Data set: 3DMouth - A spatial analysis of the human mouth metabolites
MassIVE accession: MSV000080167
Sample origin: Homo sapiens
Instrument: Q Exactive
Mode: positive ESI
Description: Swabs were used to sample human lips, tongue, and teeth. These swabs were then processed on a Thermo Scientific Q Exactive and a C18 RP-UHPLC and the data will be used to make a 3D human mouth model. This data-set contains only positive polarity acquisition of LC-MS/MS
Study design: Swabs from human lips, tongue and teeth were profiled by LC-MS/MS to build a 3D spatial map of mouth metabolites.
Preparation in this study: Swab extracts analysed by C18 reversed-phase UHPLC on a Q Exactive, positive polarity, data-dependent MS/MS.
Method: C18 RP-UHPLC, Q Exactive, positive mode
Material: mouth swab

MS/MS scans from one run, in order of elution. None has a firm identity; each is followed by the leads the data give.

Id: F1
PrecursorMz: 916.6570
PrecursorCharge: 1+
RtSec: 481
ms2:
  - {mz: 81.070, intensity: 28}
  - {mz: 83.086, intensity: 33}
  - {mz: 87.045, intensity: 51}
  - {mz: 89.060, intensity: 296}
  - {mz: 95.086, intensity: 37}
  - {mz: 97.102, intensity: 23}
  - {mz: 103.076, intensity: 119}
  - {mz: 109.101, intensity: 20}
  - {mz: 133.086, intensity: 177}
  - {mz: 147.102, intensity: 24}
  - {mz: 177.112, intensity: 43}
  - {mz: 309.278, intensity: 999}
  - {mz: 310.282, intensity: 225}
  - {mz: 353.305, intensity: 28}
Likely CCCCCCCCC=CCCCCCCCC(=O)OCCOCCOCCOCCOCCOCCOCCOCCOCCOCCOCCOCCOCCOCCO or a close isomer (C46H90O16, [M+NH4]+).
Chance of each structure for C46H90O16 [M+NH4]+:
- CCCCCCCCC=CCCCCCCCC(=O)OCCOCCOCCOCCOCCOCCOCCOCCOCCOCCOCCOCCOCCOCCO, p=73%
- other, p=27%

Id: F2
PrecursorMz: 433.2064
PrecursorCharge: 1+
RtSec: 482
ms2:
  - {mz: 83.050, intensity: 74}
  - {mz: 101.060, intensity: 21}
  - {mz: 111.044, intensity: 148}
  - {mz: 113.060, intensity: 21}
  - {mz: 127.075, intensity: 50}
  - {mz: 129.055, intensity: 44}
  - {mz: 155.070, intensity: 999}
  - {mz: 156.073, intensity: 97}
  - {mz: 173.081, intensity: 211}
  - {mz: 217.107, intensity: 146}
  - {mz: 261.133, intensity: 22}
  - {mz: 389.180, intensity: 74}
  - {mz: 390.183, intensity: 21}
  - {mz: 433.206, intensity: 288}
Tentatively 1,4,7,14,17,20-hexaoxacyclohexacosane-8,13,21,26-tetrone, O=C1CCCCC(=O)OCCOCCOC(=O)CCCCC(=O)OCCOCCO1 (C20H32O10, [M+H]+). Class: Carboxylic acids and derivatives.
Chance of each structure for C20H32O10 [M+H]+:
- 1,4,7,14,17,20-hexaoxacyclohexacosane-8,13,21,26-tetrone, O=C1CCCCC(=O)OCCOCCOC(=O)CCCCC(=O)OCCOCCO1, p=67%
- other, p=33%

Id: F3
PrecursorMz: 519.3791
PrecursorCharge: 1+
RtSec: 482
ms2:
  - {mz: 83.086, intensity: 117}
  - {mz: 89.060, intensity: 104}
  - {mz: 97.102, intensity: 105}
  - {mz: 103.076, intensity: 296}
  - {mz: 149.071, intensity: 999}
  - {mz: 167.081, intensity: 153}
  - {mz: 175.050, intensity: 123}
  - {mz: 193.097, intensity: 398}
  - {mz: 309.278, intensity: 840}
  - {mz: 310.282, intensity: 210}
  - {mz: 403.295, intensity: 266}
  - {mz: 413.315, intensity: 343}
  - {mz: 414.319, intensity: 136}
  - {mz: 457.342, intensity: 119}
Low-mass fragments fit 97.102 C7H13+, 89.060 C4H9O2+, 83.086 C6H11+. Tentative formulas, best first: C30H51N2O5+ 0.27. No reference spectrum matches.

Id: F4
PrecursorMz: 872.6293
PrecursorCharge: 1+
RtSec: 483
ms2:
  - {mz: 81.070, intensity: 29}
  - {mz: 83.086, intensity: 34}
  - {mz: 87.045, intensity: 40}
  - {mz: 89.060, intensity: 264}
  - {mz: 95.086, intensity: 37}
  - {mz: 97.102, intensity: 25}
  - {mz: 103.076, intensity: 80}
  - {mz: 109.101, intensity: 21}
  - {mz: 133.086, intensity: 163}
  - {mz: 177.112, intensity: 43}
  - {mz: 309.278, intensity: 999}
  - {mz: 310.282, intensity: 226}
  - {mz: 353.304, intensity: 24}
Likely formula C44H86O15 ([M+NH4]+, ion C44H90NO15+).
Chance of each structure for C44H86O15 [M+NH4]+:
- CCCCCCCCC=CCCCCCCCC(=O)OCCOCCOCCOCCOCCOCCOCCOCCOCCOCCOCCOCCOCCO (in silico), p=21%
- other, p=79%

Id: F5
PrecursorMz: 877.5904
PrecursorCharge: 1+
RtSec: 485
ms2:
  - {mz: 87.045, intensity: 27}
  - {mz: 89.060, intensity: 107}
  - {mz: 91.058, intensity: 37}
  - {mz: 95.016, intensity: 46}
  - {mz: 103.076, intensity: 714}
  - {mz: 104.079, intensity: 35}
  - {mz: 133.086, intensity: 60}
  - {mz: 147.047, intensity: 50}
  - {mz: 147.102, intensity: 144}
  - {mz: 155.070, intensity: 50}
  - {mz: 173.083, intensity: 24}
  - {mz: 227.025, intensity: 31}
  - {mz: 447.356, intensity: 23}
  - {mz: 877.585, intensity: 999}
Likely formula C44H86O15 ([M+Na]+, ion C44H86NaO15+). This ion alone may not settle the call.

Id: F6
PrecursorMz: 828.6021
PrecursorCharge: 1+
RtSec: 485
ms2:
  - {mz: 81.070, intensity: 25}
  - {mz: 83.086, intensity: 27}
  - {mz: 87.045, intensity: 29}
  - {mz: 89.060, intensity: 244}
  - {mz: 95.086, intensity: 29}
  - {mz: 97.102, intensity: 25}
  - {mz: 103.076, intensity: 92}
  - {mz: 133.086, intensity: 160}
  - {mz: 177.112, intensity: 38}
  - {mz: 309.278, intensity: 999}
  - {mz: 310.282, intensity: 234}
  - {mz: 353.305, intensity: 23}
Peaks explained: 309.278 C20H37O2+, 133.086 C6H13O3+, 89.060 C4H9O2+. Tentatively CCCCCCCCC=CCCCCCCCC(=O)OCCOCCOCCOCCOCCOCCOCCOCCOCCOCCOCCOCCO or a related isomer (C42H82O14, [M+NH4]+).
Chance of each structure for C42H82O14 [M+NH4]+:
- CCCCCCCCC=CCCCCCCCC(=O)OCCOCCOCCOCCOCCOCCOCCOCCOCCOCCOCCOCCO, p=68%
- other, p=32%

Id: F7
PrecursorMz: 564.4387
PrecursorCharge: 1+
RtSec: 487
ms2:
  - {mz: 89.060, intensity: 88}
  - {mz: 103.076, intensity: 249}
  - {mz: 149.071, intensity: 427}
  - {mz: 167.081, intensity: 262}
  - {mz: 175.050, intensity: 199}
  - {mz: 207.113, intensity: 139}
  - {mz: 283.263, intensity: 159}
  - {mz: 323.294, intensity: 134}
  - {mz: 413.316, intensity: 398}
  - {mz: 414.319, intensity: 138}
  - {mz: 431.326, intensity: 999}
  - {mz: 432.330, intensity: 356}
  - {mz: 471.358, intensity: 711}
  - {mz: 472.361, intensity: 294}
Ion formula probably C32H58N3O5+. This ion alone may not settle the call.

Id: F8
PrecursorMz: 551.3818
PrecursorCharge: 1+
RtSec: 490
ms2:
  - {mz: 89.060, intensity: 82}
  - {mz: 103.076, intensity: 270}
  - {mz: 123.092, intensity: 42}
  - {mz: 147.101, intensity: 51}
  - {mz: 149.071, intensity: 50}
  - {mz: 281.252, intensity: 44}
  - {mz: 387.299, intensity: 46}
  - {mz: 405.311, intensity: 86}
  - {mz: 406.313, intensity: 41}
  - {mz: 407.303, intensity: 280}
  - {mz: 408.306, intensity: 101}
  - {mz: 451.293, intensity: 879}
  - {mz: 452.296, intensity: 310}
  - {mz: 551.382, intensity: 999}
Ion formula probably C32H52N2NaO4+. This ion alone may not settle the call.

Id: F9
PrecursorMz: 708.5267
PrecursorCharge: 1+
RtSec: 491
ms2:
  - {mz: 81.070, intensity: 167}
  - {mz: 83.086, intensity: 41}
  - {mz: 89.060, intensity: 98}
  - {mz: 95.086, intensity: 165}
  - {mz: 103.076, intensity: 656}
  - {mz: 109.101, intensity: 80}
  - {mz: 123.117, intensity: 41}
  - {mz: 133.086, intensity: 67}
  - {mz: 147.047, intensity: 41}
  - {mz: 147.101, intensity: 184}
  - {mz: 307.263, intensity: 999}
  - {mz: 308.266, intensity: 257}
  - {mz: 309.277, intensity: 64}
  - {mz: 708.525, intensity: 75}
Likely formula C37H70O11 ([M+NH4]+, ion C37H74NO11+).
Chance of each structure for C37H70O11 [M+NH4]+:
- CCCCCC=CCC=CCCCCCCCC(=O)OCCOCCOCCOCCOCCOCCOCCOCCOCCOC (in silico), p=14%
- other, p=86%

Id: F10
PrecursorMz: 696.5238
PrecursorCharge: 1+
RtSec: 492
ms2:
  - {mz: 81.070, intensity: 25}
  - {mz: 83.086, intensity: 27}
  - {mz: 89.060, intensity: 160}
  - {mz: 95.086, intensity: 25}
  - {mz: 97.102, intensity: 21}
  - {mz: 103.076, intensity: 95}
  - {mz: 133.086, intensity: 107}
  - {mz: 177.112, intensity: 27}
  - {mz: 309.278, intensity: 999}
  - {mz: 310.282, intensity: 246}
Tentatively CCCCCCCCC=CCCCCCCCC(=O)OCCOCCOCCOCCOCCOCCOCCOCCOCCO or a related isomer (C36H70O11, [M+NH4]+). Class: Fatty Acyls.
Chance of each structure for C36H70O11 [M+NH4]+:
- CCCCCCCCC=CCCCCCCCC(=O)OCCOCCOCCOCCOCCOCCOCCOCCOCCO, p=65%
- other, p=35%

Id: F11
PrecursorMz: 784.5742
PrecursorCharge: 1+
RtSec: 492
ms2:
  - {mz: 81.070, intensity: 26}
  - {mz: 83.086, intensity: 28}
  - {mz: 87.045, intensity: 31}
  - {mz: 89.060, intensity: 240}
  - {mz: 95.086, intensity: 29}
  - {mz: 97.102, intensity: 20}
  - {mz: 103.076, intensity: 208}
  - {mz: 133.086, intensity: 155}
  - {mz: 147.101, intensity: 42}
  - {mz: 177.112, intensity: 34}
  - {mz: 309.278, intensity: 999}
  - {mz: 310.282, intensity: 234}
Likely formula C40H78O13 ([M+NH4]+, ion C40H82NO13+).
Chance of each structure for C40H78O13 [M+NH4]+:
- CCCCCCCCC=CCCCCCCCC(=O)OCCOCCOCCOCCOCCOCCOCCOCCOCCOCCOCCO (in silico), p=11%
- other, p=89%

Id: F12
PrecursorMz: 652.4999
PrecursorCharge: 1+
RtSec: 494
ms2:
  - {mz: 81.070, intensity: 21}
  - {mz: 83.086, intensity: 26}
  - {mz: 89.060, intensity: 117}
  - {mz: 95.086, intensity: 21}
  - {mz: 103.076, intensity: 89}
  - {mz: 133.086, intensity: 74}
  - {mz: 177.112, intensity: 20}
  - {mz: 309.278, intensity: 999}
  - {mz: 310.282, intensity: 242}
Tentatively CCCCCCCCC=CCCCCCCCC(=O)OCCOCCOCCOCCOCCOCCOCCOCCO or a related isomer (C34H66O10, [M+NH4]+). Class: Fatty Acyls.
Chance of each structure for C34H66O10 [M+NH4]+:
- CCCCCCCCC=CCCCCCCCC(=O)OCCOCCOCCOCCOCCOCCOCCOCCO, p=59%
- other, p=41%

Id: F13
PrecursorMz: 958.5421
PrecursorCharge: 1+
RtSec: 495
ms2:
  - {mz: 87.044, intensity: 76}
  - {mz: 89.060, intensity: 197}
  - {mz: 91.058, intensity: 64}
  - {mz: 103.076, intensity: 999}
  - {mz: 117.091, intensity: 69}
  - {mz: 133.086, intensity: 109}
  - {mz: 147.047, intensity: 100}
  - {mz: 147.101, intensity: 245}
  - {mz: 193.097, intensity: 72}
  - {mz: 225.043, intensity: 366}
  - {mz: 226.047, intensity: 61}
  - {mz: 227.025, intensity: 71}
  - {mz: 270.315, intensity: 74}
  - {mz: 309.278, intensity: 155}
Low-mass fragments fit 89.060 C4H9O2+, 87.044 C4H7O2+. Possible markers: 89.060 (polyethylene glycol unit). No formula scored well. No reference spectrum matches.

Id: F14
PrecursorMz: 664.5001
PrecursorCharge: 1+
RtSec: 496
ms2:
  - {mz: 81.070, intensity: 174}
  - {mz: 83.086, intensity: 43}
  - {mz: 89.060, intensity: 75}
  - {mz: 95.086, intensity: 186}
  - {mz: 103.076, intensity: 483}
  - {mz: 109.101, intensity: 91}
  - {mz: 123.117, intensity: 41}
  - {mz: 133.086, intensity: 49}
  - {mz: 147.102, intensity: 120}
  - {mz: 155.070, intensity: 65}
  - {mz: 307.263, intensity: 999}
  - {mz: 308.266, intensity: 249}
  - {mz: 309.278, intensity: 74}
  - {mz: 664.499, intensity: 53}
Ion formula probably C35H70NO10+.
Chance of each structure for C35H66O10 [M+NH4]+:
- CCCCCC=CCC=CCCCCCCCC(=O)OCCOCCOCCOCCOCCOCCOCCOCCOC (in silico), p=14%
- other, p=86%

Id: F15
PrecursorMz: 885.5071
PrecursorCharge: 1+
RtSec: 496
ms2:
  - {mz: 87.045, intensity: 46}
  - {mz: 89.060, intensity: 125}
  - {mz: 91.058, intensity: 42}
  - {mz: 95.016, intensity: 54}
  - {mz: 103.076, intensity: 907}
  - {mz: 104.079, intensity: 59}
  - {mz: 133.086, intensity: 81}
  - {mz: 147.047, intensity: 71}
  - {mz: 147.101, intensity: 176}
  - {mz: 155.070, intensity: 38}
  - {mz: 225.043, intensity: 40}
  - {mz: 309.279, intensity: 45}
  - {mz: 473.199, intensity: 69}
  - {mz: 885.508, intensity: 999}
Low-mass fragments fit 89.060 C4H9O2+, 87.045 C4H7O2+. No formula scored well. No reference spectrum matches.
